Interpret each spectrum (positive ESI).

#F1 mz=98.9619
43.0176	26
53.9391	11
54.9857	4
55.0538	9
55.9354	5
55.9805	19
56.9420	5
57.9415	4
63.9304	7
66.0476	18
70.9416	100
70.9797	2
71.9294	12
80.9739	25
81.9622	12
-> Reads as inorganic or metal-containing ion.

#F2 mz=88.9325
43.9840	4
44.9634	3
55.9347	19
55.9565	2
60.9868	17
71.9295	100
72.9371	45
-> Reads as inorganic or metal-containing ion.

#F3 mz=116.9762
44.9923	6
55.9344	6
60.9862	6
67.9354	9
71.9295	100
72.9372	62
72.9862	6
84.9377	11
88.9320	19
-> Reads as inorganic or metal-containing ion.

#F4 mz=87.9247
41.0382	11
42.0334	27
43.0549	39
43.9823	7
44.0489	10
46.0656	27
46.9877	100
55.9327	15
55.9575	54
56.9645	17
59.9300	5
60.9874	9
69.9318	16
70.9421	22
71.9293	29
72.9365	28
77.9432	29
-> Reads as inorganic or metal-containing ion. A better scan would help confirm this.

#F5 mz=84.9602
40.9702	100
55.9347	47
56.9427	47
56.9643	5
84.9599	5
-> Reads as inorganic or metal-containing ion.

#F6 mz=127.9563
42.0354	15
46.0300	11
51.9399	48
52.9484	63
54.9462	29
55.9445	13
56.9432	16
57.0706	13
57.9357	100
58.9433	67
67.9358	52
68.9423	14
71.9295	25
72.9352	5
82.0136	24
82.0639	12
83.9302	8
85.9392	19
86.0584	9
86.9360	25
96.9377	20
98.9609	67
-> Reads as inorganic or metal-containing ion.

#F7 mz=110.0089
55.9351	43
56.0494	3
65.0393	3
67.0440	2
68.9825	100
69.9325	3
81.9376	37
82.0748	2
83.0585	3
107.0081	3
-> Reads as inorganic or metal-containing ion.

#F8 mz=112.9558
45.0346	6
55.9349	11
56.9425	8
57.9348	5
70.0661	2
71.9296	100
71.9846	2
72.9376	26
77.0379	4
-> Reads as inorganic or metal-containing ion.

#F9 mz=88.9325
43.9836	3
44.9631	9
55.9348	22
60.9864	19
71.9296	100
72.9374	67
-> Reads as inorganic or metal-containing ion.

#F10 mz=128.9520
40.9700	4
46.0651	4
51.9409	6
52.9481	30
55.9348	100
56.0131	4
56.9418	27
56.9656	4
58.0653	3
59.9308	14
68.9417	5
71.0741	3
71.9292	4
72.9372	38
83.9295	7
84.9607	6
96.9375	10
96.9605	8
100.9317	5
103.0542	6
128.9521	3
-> Reads as inorganic or metal-containing ion.

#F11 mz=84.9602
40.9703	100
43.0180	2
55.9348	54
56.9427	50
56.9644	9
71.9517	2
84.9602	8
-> Reads as inorganic or metal-containing ion.

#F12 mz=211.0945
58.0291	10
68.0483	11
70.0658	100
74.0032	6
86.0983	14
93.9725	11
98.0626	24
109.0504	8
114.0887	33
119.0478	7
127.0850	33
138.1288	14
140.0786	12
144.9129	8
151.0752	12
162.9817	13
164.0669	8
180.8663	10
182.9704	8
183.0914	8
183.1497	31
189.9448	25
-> Fragments with one fitting formula: 151.0752 C9H11O2+, 109.0504 C4H5N4+, 58.0291 C2H4NO+.

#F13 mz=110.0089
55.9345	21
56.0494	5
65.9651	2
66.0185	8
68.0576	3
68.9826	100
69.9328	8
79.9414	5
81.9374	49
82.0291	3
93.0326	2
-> Reads as inorganic or metal-containing ion.

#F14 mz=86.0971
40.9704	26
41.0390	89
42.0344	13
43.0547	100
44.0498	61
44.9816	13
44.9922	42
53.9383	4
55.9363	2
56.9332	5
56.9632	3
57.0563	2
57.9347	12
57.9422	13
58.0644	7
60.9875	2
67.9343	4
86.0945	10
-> Mass differences fit C3H6 to 44.0498, C2H7N to 41.0390. Fragments with one fitting formula: 44.0498 C2H6N+, 41.0390 C3H5+.

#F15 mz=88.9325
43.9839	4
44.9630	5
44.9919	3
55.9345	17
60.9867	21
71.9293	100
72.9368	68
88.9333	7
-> Reads as inorganic or metal-containing ion.

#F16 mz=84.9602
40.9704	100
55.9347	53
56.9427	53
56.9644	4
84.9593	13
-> Reads as inorganic or metal-containing ion.

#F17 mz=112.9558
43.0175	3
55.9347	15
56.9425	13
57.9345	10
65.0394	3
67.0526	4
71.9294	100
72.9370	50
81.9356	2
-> Reads as inorganic or metal-containing ion.

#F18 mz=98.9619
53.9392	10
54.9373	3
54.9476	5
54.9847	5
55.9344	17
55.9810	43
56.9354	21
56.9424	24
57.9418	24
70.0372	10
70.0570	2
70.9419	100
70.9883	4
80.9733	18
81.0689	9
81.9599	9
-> Reads as inorganic or metal-containing ion.

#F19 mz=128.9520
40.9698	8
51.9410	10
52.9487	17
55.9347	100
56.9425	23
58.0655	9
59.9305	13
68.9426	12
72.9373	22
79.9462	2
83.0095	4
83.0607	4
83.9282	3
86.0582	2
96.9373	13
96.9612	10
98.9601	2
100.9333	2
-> Reads as inorganic or metal-containing ion.

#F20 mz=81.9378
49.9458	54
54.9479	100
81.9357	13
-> Reads as inorganic or metal-containing ion. A better scan would help confirm this.

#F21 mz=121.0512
43.0297	3
44.9924	2
52.0187	2
60.9867	1
64.9783	1
67.0292	17	C3H3N2+ (C2H2N2 lost)
77.0377	1
79.9425	2
94.0399	53	C4H4N3+ (HCN lost)
121.0507	100	C5H5N4+ (precursor)
-> Likely Purine, c1ncc2nc[nH]c2n1 (C5H4N4, [M+H]+).
Chance of each structure for C5H4N4 [M+H]+: 0.85 Purine, c1ncc2nc[nH]c2n1; 0.15 something else

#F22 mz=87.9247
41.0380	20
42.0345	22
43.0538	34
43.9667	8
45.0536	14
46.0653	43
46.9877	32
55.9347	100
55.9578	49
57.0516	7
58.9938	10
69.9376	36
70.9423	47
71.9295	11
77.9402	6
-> Unknown.

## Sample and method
Source: Homo sapiens
Mass spectrometer: 6545 Q-TOF LC/MS
Study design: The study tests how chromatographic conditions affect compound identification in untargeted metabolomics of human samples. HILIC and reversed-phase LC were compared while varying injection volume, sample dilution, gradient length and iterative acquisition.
Dose: 05 uL injection
Data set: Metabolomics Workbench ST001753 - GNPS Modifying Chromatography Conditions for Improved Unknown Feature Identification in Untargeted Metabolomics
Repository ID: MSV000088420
